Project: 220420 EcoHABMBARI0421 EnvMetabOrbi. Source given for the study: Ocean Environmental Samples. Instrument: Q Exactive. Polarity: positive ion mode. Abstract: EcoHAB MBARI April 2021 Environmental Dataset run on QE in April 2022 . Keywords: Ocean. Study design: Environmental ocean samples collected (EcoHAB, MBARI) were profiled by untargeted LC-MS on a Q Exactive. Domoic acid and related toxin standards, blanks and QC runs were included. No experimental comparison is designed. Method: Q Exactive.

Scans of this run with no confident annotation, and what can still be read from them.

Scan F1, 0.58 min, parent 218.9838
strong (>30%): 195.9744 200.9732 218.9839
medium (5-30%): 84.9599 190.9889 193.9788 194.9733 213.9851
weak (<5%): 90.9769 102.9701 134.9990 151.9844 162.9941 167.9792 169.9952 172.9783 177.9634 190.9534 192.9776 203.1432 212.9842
Reads as inorganic or metal-containing ion. (p = 0.80)

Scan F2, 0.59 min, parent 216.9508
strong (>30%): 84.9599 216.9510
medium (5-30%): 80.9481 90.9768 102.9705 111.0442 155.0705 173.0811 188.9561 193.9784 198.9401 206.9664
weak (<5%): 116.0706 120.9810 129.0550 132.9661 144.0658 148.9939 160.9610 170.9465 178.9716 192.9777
Reads as inorganic or metal-containing ion. (p = 0.80)

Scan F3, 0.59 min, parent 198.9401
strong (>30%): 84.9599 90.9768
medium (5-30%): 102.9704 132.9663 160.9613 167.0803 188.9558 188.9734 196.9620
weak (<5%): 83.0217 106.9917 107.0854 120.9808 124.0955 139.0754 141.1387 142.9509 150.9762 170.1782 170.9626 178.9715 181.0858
Reads as inorganic or metal-containing ion. (p = 0.80)

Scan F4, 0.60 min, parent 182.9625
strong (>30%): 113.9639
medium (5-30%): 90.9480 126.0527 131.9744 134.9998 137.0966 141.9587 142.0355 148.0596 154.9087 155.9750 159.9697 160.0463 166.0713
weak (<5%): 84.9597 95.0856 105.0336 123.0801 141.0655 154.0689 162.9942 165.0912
Reads as inorganic or metal-containing ion. (p = 0.80)

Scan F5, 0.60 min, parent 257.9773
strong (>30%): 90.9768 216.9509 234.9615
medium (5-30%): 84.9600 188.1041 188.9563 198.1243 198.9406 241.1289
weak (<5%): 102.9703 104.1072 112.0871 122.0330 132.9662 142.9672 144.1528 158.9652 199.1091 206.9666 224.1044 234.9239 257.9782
Reads as inorganic or metal-containing ion. (p = 0.80)

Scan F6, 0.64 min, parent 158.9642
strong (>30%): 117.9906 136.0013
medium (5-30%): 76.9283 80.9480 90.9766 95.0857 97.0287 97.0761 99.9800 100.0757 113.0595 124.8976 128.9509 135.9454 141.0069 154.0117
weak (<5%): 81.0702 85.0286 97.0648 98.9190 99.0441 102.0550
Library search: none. No confident formula.

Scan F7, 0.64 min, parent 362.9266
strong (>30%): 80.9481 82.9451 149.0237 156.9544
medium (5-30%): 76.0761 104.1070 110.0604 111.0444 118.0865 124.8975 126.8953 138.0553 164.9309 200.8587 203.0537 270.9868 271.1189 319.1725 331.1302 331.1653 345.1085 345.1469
Reads as inorganic or metal-containing ion. This scan alone may not settle the call. (p = 0.78)

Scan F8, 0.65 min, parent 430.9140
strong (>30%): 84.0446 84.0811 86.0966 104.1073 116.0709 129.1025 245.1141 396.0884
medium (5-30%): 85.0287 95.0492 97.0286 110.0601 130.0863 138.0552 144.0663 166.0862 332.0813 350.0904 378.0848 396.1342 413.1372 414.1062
Reads as inorganic or metal-containing ion. This scan alone may not settle the call. (p = 0.78)
